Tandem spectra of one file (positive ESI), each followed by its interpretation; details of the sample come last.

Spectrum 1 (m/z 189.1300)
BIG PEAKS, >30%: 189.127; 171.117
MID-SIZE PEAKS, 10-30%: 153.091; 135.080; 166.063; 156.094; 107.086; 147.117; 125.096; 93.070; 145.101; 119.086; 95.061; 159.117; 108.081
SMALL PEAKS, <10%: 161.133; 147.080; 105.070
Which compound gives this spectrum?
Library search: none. Formula: undetermined. Elutes at 116 s.

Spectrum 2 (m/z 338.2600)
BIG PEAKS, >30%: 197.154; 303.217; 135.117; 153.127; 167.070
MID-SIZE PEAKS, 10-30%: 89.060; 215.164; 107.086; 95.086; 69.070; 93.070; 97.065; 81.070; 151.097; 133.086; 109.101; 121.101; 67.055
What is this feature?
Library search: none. Formula: undetermined. Small ions: 135.117 C10H15+, 109.101 C8H13+, 107.086 C8H11+, 95.086 C7H11+, 93.070 C7H9+, 89.060 C4H9O2+, 81.070 C6H9+, 69.070 C5H9+, 67.055 C5H7+. Elutes at 218 s.

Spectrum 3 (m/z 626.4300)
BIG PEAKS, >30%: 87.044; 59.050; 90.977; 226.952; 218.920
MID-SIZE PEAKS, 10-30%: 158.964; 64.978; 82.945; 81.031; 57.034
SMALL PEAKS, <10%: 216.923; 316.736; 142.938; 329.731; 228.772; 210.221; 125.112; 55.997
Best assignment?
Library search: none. Formula: undetermined. Small ions: 87.044 C4H7O2+, 59.050 C3H7O+, 57.034 C3H5O+. Elutes at 461 s.

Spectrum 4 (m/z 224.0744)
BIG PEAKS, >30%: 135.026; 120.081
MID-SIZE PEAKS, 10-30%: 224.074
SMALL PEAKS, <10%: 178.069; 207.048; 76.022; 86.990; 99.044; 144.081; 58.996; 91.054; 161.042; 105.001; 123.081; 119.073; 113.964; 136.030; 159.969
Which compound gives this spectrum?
[M+H]+ of C11H13NO2S; best candidate, uncertain: 2-benzyl-1,3-thiazolidine-4-carboxylic acid, O=C(O)C1CSC(Cc2ccccc2)N1. Elutes at 123 s.
Peak assignments: m/z 76.022 C2H6NS+; m/z 86.990 C3H3OS+; m/z 120.081 C8H10N+; m/z 135.026 C8H7S+ loss of C3H7NO2; m/z 178.069 C10H12NS+ loss of CH2O2; m/z 207.048 C11H11O2S+ loss of NH3; m/z 224.074 C11H14NO2S+ precursor
Structure candidates for C11H13NO2S [M+H]+, most likely first: 2-benzyl-1,3-thiazolidine-4-carboxylic acid, O=C(O)C1CSC(Cc2ccccc2)N1: 0.67; 2-(4-methylphenyl)-1,3-thiazolidine-4-carboxylic acid, Cc1ccc(C2NC(C(=O)O)CS2)cc1: 0.04; not listed: 0.29

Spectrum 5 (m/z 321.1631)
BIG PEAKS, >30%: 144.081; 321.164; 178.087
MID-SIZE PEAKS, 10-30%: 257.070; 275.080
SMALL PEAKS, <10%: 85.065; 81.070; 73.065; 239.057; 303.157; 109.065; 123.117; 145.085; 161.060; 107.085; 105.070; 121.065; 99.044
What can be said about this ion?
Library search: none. Tentative formulas, best first: C17H25N2O2S+ (71% of fragment height). Small ions: 144.081 C10H10N+, 81.070 C6H9+, 73.065 C4H9O+. Elutes at 183 s.

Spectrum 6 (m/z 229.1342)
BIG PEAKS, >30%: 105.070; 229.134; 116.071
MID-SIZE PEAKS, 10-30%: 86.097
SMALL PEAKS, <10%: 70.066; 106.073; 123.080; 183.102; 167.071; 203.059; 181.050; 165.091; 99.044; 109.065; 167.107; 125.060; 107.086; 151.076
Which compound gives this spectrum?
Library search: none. Formula: undetermined. Small ions: 105.070 C8H9+, 70.066 C4H8N+. Elutes at 86 s.

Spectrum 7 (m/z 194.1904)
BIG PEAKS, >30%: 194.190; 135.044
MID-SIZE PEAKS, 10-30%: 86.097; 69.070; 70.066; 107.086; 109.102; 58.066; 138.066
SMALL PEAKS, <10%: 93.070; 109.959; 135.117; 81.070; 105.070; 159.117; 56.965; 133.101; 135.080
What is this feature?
Composition C13H24N+; not identified further. Elutes at 199 s.
Peak assignments: m/z 58.066 C3H8N+; m/z 69.070 C5H9+; m/z 70.066 C4H8N+; m/z 81.070 C6H9+; m/z 86.097 C5H12N+; m/z 93.070 C7H9+; m/z 105.070 C8H9+ loss of C5H15N; m/z 107.086 C8H11+ loss of C5H13N; m/z 109.102 C8H13+ loss of C5H11N; m/z 135.117 C10H15+ loss of C3H9N; m/z 194.190 C13H24N+ precursor

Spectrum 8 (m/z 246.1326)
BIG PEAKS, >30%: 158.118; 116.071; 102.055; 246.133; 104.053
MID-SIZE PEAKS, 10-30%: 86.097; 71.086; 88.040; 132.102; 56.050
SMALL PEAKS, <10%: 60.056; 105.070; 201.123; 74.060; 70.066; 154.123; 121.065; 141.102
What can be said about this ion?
Tentative composition C11H20NO5+. Elutes at 43 s.
Peak assignments: m/z 56.050 C3H6N+; m/z 70.066 C4H8N+; m/z 71.086 C5H11+; m/z 74.060 C3H8NO+; m/z 86.097 C5H12N+; m/z 88.040 C3H6NO2+; m/z 102.055 C4H8NO2+; m/z 105.070 C8H9+; m/z 116.071 C5H10NO2+; m/z 121.065 C8H9O+; m/z 132.102 C6H14NO2+; m/z 154.123 C9H16NO+ loss of C2H4O4; m/z 158.118 C8H16NO2+ loss of C3H4O3; m/z 246.133 C11H20NO5+ precursor

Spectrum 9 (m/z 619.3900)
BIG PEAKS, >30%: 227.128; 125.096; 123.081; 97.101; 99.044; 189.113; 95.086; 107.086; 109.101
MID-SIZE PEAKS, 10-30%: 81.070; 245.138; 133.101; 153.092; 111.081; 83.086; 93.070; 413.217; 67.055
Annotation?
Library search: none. Tentative formulas, best first: C28H59O14+ (97% of fragment height). Small ions: 153.092 C9H13O2+, 133.101 C10H13+, 123.081 C8H11O+, 111.081 C7H11O+, 109.101 C8H13+, 107.086 C8H11+, 97.101 C7H13+, 95.086 C7H11+, 93.070 C7H9+, 83.086 C6H11+, 81.070 C6H9+, 67.055 C5H7+. Elutes at 280 s.

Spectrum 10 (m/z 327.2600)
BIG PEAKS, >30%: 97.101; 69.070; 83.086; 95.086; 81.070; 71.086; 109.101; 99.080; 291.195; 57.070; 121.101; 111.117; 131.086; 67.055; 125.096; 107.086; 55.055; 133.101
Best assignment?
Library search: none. Formula: undetermined. Small ions: 111.117 C8H15+, 109.101 C8H13+, 107.086 C8H11+, 97.101 C7H13+, 95.086 C7H11+, 83.086 C6H11+, 81.070 C6H9+, 71.086 C5H11+, 69.070 C5H9+, 67.055 C5H7+, 57.070 C4H9+, 55.055 C4H7+. Elutes at 302 s.

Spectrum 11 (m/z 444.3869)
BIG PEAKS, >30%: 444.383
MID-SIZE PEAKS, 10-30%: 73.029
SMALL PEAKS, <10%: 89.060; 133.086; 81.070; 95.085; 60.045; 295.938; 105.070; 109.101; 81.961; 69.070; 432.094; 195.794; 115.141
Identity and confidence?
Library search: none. Formula: undetermined. Small ions: 109.101 C8H13+, 105.070 C8H9+, 95.085 C7H11+, 89.060 C4H9O2+, 81.070 C6H9+, 73.029 C3H5O2+, 69.070 C5H9+, 60.045 C2H6NO+. Elutes at 438 s.

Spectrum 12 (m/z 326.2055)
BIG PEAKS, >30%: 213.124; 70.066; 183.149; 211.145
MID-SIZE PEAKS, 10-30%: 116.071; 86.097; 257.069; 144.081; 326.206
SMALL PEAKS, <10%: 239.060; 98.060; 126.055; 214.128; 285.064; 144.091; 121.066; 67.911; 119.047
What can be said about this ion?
Tentatively Ile-Pro-Pro, CCC(C)C(N)C(=O)N1CCCC1C(=O)N1CCCC1C(=O)O or a related isomer (C16H27N3O4, [M+H]+). Elutes at 85 s.
Peak assignments: m/z 70.066 C4H8N+; m/z 86.097 C5H12N+; m/z 98.060 C5H8NO+; m/z 116.071 C5H10NO2+; m/z 126.055 C6H8NO2+; m/z 144.081 C10H10N+; m/z 183.149 C10H19N2O+; m/z 211.145 C11H19N2O2+; m/z 213.124 C10H17N2O3+; m/z 326.206 C16H28N3O4+ precursor
Structure candidates for C16H27N3O4 [M+H]+, most likely first: Ile-Pro-Pro, CCC(C)C(N)C(=O)N1CCCC1C(=O)N1CCCC1C(=O)O: 0.55; Leu-Pro-Pro, CC(C)CC(N)C(=O)N1CCCC1C(=O)N1CCCC1C(=O)O: 0.13; not listed: 0.32

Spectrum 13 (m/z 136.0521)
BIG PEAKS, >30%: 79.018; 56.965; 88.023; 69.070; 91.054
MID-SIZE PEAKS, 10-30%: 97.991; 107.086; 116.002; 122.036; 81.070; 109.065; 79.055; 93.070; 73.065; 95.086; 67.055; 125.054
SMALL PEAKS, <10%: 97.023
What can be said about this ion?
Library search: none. Formula: undetermined. Small ions: 91.054 C7H7+, 79.055 C6H7+, 79.018 C5H3O+, 73.065 C4H9O+, 69.070 C5H9+, 67.055 C5H7+. Elutes at 108 s.

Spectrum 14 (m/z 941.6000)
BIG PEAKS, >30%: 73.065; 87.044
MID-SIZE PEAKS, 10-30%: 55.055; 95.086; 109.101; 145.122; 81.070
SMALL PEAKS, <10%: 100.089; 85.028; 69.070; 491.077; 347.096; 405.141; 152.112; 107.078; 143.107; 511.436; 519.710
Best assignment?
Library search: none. Formula: undetermined. Small ions: 143.107 C8H15O2+, 109.101 C8H13+, 95.086 C7H11+, 87.044 C4H7O2+, 85.028 C4H5O2+, 81.070 C6H9+, 73.065 C4H9O+, 69.070 C5H9+, 55.055 C4H7+. Elutes at 426 s.

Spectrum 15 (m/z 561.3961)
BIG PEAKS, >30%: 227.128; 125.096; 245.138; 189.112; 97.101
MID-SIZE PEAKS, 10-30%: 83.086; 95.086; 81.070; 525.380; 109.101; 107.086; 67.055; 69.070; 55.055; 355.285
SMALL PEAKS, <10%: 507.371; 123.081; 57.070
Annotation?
Tentative composition C30H57O9+. Elutes at 312 s.
Peak assignments: m/z 55.055 C4H7+; m/z 57.070 C4H9+; m/z 67.055 C5H7+; m/z 69.070 C5H9+; m/z 81.070 C6H9+; m/z 83.086 C6H11+; m/z 95.086 C7H11+; m/z 97.101 C7H13+; m/z 107.086 C8H11+; m/z 109.101 C8H13+; m/z 123.081 C8H11O+; m/z 125.096 C8H13O+; m/z 189.112 C9H17O4+; m/z 227.128 C12H19O4+; m/z 245.138 C12H21O5+; m/z 355.285 C21H39O4+; m/z 507.371 C30H51O6+ loss of 3 H2O; m/z 525.380 C30H53O7+ loss of 2 H2O

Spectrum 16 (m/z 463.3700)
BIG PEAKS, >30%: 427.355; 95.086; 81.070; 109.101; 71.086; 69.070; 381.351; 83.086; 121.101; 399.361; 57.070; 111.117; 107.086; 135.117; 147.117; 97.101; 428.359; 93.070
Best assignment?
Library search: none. Tentative formulas, best first: C29H52O2P+ (100% of fragment height). Small ions: 147.117 C11H15+, 135.117 C10H15+, 111.117 C8H15+, 109.101 C8H13+, 107.086 C8H11+, 97.101 C7H13+, 95.086 C7H11+, 93.070 C7H9+, 83.086 C6H11+, 81.070 C6H9+, 71.086 C5H11+, 69.070 C5H9+, 57.070 C4H9+. Elutes at 364 s.

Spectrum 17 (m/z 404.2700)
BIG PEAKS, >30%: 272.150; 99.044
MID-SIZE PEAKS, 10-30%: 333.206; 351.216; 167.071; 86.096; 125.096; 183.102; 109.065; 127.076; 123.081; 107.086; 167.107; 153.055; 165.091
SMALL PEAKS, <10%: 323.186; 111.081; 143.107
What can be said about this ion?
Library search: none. Formula: undetermined. Small ions: 153.055 C8H9O3+, 127.076 C7H11O2+, 109.065 C7H9O+, 107.086 C8H11+, 86.096 C5H12N+. Elutes at 165 s.

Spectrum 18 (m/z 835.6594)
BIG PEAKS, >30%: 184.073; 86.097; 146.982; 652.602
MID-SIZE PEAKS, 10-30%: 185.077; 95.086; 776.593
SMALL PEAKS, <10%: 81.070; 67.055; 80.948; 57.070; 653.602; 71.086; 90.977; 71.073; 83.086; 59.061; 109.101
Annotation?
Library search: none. Formula: undetermined. Small ions: 95.086 C7H11+, 86.097 C5H12N+, 81.070 C6H9+, 67.055 C5H7+, 57.070 C4H9+. Elutes at 462 s.

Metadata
Organism: Homo sapiens
Mass spectrometer: Q Exactive
Method: C18 positive ESI, Q Exactive
Material: vagina
Extract: ethanol-water (9:1)
Clinical group: healthy
Study: Amerindians UrbanizationGradient
Tags: feces, urine, skin, urban
